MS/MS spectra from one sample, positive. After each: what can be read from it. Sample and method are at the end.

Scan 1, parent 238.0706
192.0654 100 C10H10NO3+ (CH2O2 lost)
238.0706 65 precursor
197.0668 34
164.0705 3
193.1331 3
192.1490 3
192.1005 3
175.1234 2
140.0454 2
220.0592 2
210.0758 1
138.0533 1
174.0547 1
C11H12NO5+; most likely C11H11NO5 as [M+H]+. No structure assigned. RT 7.8 min.

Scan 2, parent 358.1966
116.0705 100 C5H10NO2+
86.0963 68 C5H12N+
215.1388 64 C10H19N2O3+
243.1336 60 C11H19N2O4+
227.1022 20 C10H15N2O4+
70.0652 7 C4H8N+
102.0550 5 C4H8NO2+
245.1128 3
132.1020 2
243.1594 1
69.0700 1
84.0445 1
358.2004 1 precursor
209.0553 1
341.1329 1
215.1608 1
294.1459 1
[M+H]+ of C16H27N3O6; a weak lead is Ile-Glu-Pro, CCC(C)C(N)C(=O)NC(CCC(=O)O)C(=O)N1CCCC1C(=O)O or something close to it. Likely class: Carboxylic acids and derivatives. RT 7.9 min.
Chance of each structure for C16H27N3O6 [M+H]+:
- Ile-Glu-Pro, CCC(C)C(N)C(=O)NC(CCC(=O)O)C(=O)N1CCCC1C(=O)O (0.26)
- Leu-Glu-Pro, CC(C)CC(N)C(=O)NC(CCC(=O)O)C(=O)N1CCCC1C(=O)O (0.08)
- other (0.66)

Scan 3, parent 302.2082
185.1648 100 C10H21N2O+
86.0963 70 C5H12N+
213.1596 39 C11H21N2O2+ (C3H7NO2 lost)
72.0807 29 C4H10N+
189.1234 12 C8H17N2O3+
102.0913 11 C5H12NO+
203.1387 8 C9H19N2O3+ (C5H9NO lost)
123.1165 3
213.0213 2
197.1269 1
69.0700 1
62.0603 1
256.1280 1
[M+H]+ of C14H27N3O4; a weak lead is Ile-Val-Ala, CCC(C)C(N)C(=O)NC(C(=O)NC(C)C(=O)O)C(C)C or something close to it. RT 7.8 min.
Chance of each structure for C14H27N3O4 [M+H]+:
- Ile-Val-Ala, CCC(C)C(N)C(=O)NC(C(=O)NC(C)C(=O)O)C(C)C (0.24)
- Val-Ile-Ala, CCC(C)C(NC(=O)C(N)C(C)C)C(=O)NC(C)C(=O)O (0.04)
- Leu-Val-Ala, CC(C)CC(N)C(=O)NC(C(=O)NC(C)C(=O)O)C(C)C (0.03)
- other (0.69)

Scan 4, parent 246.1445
86.0964 100 C5H12N+
132.1019 89 C6H14NO2+
189.1233 34 C8H17N2O3+ (C2H3NO lost)
115.0501 30 C4H7N2O2+
87.0552 20 C3H7N2O+
121.0646 20 C8H9O+
126.0551 16 C6H8NO2+
143.1177 14 C7H15N2O+
246.1463 5 precursor
201.1235 4 C9H17N2O3+ (CH3NO lost)
241.0133 4
84.0809 3
223.0014 2
99.0441 2
148.0972 2
144.1013 2
228.1216 1
200.0733 1
60.0379 1
[M+H]+ of C10H19N3O4; a weak lead is Gly-Gly-Leu, CC(C)CC(NC(=O)CNC(=O)CN)C(=O)O or something close to it. Likely class: Carboxylic acids and derivatives. RT 7.8 min.
Chance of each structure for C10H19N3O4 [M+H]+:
- Gly-Gly-Leu, CC(C)CC(NC(=O)CNC(=O)CN)C(=O)O (0.61)
- Gly-Gly-Ile, CCC(C)C(NC(=O)CNC(=O)CN)C(=O)O (0.04)
- other (0.35)

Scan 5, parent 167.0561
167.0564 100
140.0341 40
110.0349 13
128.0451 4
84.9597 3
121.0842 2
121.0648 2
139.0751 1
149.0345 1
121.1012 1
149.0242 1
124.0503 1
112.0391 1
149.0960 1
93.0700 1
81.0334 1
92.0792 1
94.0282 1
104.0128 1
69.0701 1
Ion formula C6H7N4O2+; adduct and structure open. RT 7.7 min.

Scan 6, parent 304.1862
159.1127 100 C7H15N2O2+
187.1075 37 C8H15N2O3+
72.0807 11 C4H10N+
118.0862 5 C5H12NO2+
114.0910 3
217.1548 2
60.0444 2
87.0552 2
86.0964 1
116.0708 1
[M+H]+ of C13H25N3O5; a weak lead is Ser-Val-Val, CC(C)C(NC(=O)C(NC(=O)C(N)CO)C(C)C)C(=O)O or something close to it. Likely class: Polypeptides. RT 7.9 min.
Chance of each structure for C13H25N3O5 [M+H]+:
- Ser-Val-Val, CC(C)C(NC(=O)C(NC(=O)C(N)CO)C(C)C)C(=O)O (0.66)
- other (0.34)

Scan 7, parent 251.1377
251.1382 100 precursor
80.0493 21 C5H6N+
86.0963 16 C5H12N+
138.0525 12
84.0806 8 C5H10N+
154.0836 5
129.1021 5 C6H13N2O+
69.0699 5 C5H9+
233.1171 3
130.0863 3 C6H12NO2+
70.0651 3 C4H8N+
152.0705 2 C8H10NO2+ (C5H9NO lost)
223.0725 2
111.0448 2 C6H7O2+
128.0718 2
76.0393 2 C2H6NO2+
Best ion formula, uncertain: C13H19N2O3+. This scan alone may not settle the call. RT 7.9 min.
Chance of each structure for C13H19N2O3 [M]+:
- O=C(O)CNC(=O)CCCCC[n+]1ccccc1 (in silico) (0.12)
- other (0.88)

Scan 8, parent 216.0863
198.0760 100 C9H12NO4+ (H2O lost)
70.0652 20 C4H8N+ pyrrolinium (proline/pyrrolidine immonium)
121.0646 16 C8H9O+ (CH5NO4 lost)
170.0811 15 C8H12NO3+ (CH2O2 lost)
170.1171 11
116.0704 10 C5H10NO2+
198.1125 7
216.0853 7 precursor
101.0232 6 C4H5O3+
96.0443 5 C5H6NO+
152.1072 4
71.0685 4
158.1176 4
146.0265 2
125.9742 2
72.0807 2
71.0818 1
Likely Succinyl-L-proline, O=C(O)CCC(=O)N1CCCC1C(=O)O (C9H13NO5, [M+H]+). RT 7.9 min.
Chance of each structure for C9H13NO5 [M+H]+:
- Succinyl-L-proline, O=C(O)CCC(=O)N1CCCC1C(=O)O (0.78)
- other (0.22)

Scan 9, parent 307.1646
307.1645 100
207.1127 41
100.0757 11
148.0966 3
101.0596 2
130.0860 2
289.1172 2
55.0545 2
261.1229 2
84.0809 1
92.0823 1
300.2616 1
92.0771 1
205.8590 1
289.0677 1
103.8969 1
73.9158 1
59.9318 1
Formula candidates: C16H23N2O4+, score 0.88. The first would be C16H22N2O4 as [M+H]+. Assuming C16H23N2O4+: main product ions: 207.1127 C11H15N2O2+, 148.0966 C6H14NO3+, 130.0860 C6H12NO2+, 101.0596 C5H9O2+, 100.0757 C5H10NO+. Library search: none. RT 7.8 min.

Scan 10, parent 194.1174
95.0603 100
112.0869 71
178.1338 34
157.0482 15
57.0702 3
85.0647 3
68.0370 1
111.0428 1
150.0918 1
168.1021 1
Ion formula C11H16NO2+; adduct and structure open. This scan alone may not settle the call. Some main peaks are unassigned, so the spectrum may be mixed. RT 7.8 min.

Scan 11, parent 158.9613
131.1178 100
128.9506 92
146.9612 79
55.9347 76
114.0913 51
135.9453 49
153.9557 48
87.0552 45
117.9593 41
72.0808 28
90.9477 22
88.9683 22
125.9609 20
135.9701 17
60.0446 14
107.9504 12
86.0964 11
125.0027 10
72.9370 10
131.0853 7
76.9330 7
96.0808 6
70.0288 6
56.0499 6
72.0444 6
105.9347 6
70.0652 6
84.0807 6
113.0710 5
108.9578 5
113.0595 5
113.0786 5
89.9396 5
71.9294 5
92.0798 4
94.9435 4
Likely inorganic or metal-containing ion. RT 7.9 min.

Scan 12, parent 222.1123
176.1069 100 C11H14NO+ (CH2O2 lost)
222.1122 17 precursor
134.0599 10 C8H8NO+ (C4H8O2 lost)
204.0770 9
158.0965 7 C11H12N+ (CH2O2 + H2O lost)
176.0729 2
119.0729 1
122.0601 1
131.0493 1
Tentatively 2-(2-oxopropylamino)-3-phenylpropanoic acid, CC(=O)CNC(Cc1ccccc1)C(=O)O (C12H15NO3, [M+H]+). RT 7.8 min.
Chance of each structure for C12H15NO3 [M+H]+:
- 2-(2-oxopropylamino)-3-phenylpropanoic acid, CC(=O)CNC(Cc1ccccc1)C(=O)O (0.54)
- other (0.46)

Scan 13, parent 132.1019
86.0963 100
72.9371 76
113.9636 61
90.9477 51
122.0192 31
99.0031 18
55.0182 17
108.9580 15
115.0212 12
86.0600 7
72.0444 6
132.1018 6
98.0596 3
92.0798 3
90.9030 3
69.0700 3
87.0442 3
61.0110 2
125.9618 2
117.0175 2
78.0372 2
Ion formula C6H14NO2+; adduct and structure open. Possibly formed in the source. Some main peaks are unassigned, so the spectrum may be mixed. RT 7.9 min.

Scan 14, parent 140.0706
69.0699 100 C5H9+ (C2HNO2 lost)
116.9660 78
140.0703 62 precursor
116.9722 39
112.0756 19 C6H10NO+ (CO lost)
70.0651 13 C4H8N+ (C3H2O2 lost)
80.9450 9
57.9350 8
95.0490 7 C6H7O+ (CH3NO lost)
94.0650 5 C6H8N+ (CH2O2 lost)
74.0964 5
97.0649 5 C6H9O+ (HNCO lost)
98.9841 5
122.0600 5 C7H8NO+ (H2O lost)
98.9555 4
138.0548 3
123.0442 3
67.0543 3
111.9683 2
129.9789 2
98.0601 2
98.9613 2
88.9521 2
70.0287 2
56.9651 2
112.0393 1
70.9417 1
96.0694 1
68.9114 1
Best ion formula, uncertain: C7H10NO2+. RT 7.9 min.

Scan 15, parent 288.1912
185.1648 100 C10H21N2O+
72.0807 62 C4H10N+
86.0963 53 C5H12N+
213.1595 40 C11H21N2O2+ (C2H5NO2 lost)
189.1233 38 C8H17N2O3+ (C5H9NO lost)
196.1079 28
288.1952 3
178.0969 3
55.0542 2
242.1291 2
112.0755 2
129.1019 1
213.1387 1
[M+H]+ of C13H25N3O4; a weak lead is Ile-Val-Gly, CCC(C)C(N)C(=O)NC(C(=O)NCC(=O)O)C(C)C or something close to it. Likely class: Polypeptides. RT 7.7 min.
Chance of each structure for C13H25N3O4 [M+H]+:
- Ile-Val-Gly, CCC(C)C(N)C(=O)NC(C(=O)NCC(=O)O)C(C)C (0.43)
- Val-Ile-Gly, CCC(C)C(NC(=O)C(N)C(C)C)C(=O)NCC(=O)O (0.04)
- other (0.53)

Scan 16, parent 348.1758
189.0868 100 C7H13N2O4+
217.0816 75 C8H13N2O5+
171.0762 16 C7H11N2O3+
154.0497 16 C7H8NO3+
132.1018 14 C6H14NO2+
86.0963 13 C5H12N+
60.0446 11 C2H6NO+
243.1335 8 C11H19N2O4+
126.0550 7 C6H8NO2+
197.1288 6 C10H17N2O2+
212.1022 4 C9H14N3O3+
144.0657 4
102.0548 4
172.0606 3
261.1438 2
199.0714 2
153.0657 2
87.0554 2
283.1289 2
137.0594 1
203.1099 1
110.0710 1
[M+H]+ of C14H25N3O7; a weak lead is Ser-Glu-Ile, CCC(C)C(NC(=O)C(CCC(=O)O)NC(=O)C(N)CO)C(=O)O or something close to it. Likely class: Carboxylic acids and derivatives. RT 7.8 min.
Chance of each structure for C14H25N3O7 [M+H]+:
- Ser-Glu-Leu, CC(C)CC(NC(=O)C(CCC(=O)O)NC(=O)C(N)CO)C(=O)O (0.24)
- Ser-Glu-Ile, CCC(C)C(NC(=O)C(CCC(=O)O)NC(=O)C(N)CO)C(=O)O (0.07)
- other (0.69)

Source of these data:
Source: Homo sapiens
Extract: wet
Treatment: omnivore diet
Material: stool
Method: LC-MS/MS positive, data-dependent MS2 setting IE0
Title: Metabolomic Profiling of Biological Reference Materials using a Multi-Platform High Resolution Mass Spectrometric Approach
Tags: Metabolomics, Biofluid
